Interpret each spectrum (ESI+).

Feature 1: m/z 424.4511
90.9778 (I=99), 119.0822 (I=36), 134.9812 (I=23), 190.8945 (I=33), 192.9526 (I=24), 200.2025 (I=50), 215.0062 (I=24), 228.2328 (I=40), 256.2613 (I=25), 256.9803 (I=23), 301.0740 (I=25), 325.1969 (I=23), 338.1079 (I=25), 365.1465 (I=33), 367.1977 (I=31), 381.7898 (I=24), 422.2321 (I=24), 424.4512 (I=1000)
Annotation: Tentative composition C28H58NO+. A better scan would help confirm this. Retention 596 s.

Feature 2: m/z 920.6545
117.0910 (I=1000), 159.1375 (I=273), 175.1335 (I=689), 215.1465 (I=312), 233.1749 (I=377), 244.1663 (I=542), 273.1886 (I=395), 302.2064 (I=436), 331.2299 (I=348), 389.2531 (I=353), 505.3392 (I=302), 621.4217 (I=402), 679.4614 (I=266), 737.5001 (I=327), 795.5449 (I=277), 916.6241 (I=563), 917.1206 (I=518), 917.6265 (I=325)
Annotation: By mass alone: 117.0910 C6H13O2+. Retention 570 s.

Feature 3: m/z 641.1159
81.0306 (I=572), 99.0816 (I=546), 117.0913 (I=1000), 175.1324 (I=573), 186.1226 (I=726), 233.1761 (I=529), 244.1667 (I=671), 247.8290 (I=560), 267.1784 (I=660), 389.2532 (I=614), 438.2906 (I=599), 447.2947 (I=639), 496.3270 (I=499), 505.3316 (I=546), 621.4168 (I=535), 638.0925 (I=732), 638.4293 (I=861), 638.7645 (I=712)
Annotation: Tentative composition C30H25O16+. A better scan would help confirm this. Some main peaks are unassigned, so the spectrum may be mixed. Retention 585 s.

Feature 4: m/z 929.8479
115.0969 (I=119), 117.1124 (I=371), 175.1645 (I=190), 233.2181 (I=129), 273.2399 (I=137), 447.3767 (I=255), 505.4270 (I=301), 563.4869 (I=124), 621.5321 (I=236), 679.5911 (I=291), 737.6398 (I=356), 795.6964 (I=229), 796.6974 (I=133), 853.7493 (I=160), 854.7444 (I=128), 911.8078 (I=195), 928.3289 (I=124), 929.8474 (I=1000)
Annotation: By mass alone: 117.1124 C4H13N4+, 115.0969 C4H11N4+. Retention 571 s.

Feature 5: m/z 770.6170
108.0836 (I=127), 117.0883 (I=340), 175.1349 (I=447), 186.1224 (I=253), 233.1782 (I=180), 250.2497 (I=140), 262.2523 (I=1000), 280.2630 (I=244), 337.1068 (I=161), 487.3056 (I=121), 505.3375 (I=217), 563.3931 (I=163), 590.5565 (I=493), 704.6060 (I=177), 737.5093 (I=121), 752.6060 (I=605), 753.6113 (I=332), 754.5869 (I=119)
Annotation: Ion C44H84NO9+, likely [M+H]+ of C44H83NO9; structure open. A better scan would help confirm this. Estimated probability 0.81. Retention 580 s.
Peak assignments: 753.6113: C44H83NO8+•; 752.6060: C44H82NO8+ loss of H2O; 704.6060: C40H82NO8+ loss of C4H2O; 505.3375: C26H49O9+; 280.2630: C18H34NO+; 262.2523: C18H32N+; 233.1782: C15H23NO+•; 175.1349: C12H17N+•

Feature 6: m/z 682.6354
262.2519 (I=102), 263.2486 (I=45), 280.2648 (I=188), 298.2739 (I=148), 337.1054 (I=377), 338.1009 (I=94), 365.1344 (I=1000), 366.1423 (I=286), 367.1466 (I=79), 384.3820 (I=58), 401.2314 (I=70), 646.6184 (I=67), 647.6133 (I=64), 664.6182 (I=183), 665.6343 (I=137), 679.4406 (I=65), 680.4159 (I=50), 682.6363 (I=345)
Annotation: The ion is C42H84NO5+. Retention 582 s.

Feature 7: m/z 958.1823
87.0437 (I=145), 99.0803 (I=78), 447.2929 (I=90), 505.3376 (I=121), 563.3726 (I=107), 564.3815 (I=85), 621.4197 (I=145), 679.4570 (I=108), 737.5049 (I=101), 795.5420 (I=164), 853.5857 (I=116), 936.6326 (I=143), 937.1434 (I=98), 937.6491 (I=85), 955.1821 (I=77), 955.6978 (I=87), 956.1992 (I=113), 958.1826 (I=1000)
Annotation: By mass alone: 87.0437 C4H7O2+. Retention 590 s.

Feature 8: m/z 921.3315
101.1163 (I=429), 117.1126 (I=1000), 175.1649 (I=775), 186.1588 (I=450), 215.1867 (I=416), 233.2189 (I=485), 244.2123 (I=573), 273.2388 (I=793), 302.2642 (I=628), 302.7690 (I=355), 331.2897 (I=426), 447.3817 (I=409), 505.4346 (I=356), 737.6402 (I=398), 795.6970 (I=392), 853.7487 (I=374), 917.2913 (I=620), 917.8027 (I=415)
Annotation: By mass alone: 117.1126 C4H13N4+. Retention 571 s.

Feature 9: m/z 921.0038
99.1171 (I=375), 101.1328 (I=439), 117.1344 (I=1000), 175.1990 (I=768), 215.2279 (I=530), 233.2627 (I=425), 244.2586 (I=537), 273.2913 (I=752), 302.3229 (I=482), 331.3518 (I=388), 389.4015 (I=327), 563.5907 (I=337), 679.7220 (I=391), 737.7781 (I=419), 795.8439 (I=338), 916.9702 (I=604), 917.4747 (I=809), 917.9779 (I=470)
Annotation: By mass alone: 101.1328 C7H17+, 99.1171 C7H15+. Retention 572 s.

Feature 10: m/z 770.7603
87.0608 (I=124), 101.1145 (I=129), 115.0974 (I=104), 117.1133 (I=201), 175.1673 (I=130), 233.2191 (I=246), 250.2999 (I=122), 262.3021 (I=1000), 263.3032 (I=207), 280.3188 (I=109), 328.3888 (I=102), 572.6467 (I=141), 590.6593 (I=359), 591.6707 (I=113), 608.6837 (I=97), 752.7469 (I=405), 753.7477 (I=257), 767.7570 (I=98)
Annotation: Losses from the precursor: H2O to 752.7469. By mass alone: 117.1133 C4H13N4+, 115.0974 C4H11N4+. Retention 579 s.

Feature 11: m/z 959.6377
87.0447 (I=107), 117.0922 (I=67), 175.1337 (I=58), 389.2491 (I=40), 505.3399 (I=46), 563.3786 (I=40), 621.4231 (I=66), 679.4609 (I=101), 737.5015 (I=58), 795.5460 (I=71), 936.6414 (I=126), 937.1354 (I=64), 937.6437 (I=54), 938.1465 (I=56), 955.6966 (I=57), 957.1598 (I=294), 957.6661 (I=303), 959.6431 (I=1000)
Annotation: By mass alone: 87.0447 C4H7O2+. Retention 593 s.

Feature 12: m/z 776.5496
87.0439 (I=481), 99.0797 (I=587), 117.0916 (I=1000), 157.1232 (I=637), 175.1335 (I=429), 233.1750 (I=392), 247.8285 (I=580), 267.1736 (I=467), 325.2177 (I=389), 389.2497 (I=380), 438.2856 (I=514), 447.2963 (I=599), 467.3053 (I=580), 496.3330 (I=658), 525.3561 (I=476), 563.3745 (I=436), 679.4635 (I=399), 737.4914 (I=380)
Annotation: By mass alone: 117.0916 C6H13O2+, 87.0439 C4H7O2+. Retention 589 s.

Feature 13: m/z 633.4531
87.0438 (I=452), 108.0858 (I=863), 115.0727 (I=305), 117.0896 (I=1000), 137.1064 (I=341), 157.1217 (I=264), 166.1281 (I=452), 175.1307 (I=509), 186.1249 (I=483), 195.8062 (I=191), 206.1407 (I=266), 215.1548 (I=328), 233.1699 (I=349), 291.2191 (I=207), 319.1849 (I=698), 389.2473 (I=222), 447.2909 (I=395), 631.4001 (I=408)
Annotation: By mass alone: 137.1064 C8H13N2+, 87.0438 C4H7O2+. Retention 587 s.

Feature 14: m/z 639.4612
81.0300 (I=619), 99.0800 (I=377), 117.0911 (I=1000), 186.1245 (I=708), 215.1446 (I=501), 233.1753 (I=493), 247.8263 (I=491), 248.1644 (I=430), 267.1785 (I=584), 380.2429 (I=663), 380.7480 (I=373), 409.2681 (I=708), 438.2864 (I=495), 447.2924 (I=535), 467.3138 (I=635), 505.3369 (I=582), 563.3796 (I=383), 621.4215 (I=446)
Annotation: By mass alone: 117.0911 C6H13O2+. Retention 588 s.

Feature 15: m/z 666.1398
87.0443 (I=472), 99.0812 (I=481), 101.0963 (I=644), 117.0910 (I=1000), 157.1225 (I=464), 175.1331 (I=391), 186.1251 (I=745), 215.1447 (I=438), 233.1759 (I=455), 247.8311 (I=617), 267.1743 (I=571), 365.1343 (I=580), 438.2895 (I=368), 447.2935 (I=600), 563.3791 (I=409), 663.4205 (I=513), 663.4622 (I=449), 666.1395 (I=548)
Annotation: Likely inorganic or metal-containing ion. A better scan would help confirm this. Estimated probability 0.78. Retention 595 s.

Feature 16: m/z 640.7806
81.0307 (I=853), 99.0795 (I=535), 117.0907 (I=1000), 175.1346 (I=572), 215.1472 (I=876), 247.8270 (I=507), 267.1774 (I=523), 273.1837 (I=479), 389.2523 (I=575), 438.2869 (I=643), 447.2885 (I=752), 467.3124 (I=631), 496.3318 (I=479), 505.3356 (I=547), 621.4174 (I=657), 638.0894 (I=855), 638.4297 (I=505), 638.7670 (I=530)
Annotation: No annotation. Retention 586 s.

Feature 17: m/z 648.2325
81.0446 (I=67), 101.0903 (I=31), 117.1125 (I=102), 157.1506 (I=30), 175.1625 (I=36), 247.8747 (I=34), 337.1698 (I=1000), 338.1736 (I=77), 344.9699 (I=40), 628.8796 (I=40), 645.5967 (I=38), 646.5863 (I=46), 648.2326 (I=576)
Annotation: By mass alone: 117.1125 C4H13N4+, 81.0446 C4H5N2+. Retention 579 s.

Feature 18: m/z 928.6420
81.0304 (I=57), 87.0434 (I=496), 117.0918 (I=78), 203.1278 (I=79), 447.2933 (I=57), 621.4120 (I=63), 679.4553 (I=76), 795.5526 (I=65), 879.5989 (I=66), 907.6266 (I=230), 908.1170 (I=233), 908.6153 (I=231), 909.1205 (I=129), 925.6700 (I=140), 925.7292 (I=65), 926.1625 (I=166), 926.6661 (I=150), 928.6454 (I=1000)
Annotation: By mass alone: 87.0434 C4H7O2+. Retention 581 s.

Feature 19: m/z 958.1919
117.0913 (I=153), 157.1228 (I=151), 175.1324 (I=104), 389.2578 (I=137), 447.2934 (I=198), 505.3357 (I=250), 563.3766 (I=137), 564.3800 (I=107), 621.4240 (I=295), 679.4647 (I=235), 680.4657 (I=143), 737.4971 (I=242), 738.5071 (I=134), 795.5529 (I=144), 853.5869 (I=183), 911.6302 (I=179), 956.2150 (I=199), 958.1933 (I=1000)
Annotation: By mass alone: 157.1228 C9H17O2+, 117.0913 C6H13O2+. Retention 583 s.

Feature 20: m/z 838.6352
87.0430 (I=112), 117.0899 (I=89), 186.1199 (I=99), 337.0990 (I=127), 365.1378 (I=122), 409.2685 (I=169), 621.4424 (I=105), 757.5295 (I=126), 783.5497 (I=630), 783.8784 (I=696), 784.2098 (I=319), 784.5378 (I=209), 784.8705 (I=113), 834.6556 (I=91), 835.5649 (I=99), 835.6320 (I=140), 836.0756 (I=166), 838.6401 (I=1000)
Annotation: Tentative composition C46H89NNaO10+. This ion alone may not settle the call. Some main peaks are unassigned, so the spectrum may be mixed. Retention 593 s.

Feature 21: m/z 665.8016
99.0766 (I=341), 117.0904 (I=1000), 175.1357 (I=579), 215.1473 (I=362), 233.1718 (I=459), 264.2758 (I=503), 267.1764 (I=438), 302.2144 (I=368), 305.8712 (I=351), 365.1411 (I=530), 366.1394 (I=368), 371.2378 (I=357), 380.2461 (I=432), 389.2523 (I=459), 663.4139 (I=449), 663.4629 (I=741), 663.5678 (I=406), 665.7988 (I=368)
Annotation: Likely inorganic or metal-containing ion. A better scan would help confirm this. Estimated probability 0.78. Retention 593 s.

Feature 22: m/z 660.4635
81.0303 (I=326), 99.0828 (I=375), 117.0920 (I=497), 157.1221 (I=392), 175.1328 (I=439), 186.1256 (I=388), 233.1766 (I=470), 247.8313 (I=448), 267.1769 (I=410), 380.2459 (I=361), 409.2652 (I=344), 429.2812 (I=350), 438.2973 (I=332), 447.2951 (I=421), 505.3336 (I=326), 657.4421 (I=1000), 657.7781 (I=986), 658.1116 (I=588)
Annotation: Unassigned. Retention 596 s.

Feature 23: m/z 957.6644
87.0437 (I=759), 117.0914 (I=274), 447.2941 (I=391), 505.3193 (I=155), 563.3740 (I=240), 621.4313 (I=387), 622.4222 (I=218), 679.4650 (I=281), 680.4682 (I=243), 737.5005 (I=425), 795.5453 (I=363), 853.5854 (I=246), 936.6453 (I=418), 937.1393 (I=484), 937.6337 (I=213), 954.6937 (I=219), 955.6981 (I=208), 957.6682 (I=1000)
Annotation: By mass alone: 117.0914 C6H13O2+, 87.0437 C4H7O2+. Retention 591 s.

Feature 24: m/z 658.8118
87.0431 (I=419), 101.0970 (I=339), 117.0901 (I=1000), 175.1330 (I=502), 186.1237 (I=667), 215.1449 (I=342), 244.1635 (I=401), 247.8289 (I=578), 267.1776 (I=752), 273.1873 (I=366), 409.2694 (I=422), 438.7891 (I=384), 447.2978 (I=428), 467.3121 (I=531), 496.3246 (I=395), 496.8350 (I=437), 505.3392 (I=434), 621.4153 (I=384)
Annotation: By mass alone: 87.0431 C4H7O2+. Retention 597 s.

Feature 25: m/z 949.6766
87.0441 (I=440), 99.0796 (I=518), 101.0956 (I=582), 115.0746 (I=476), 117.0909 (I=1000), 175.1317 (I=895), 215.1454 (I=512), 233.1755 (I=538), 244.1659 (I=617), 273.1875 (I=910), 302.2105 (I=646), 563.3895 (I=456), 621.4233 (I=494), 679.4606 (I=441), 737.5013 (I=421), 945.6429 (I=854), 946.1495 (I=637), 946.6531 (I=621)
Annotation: By mass alone: 87.0441 C4H7O2+. Retention 587 s.

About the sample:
Source: Homo sapiens
Mass spectrometer: maXis
Material: feces
Title: Danone fermentation study
Keywords: fecal, fermentation, fermented foods
MassIVE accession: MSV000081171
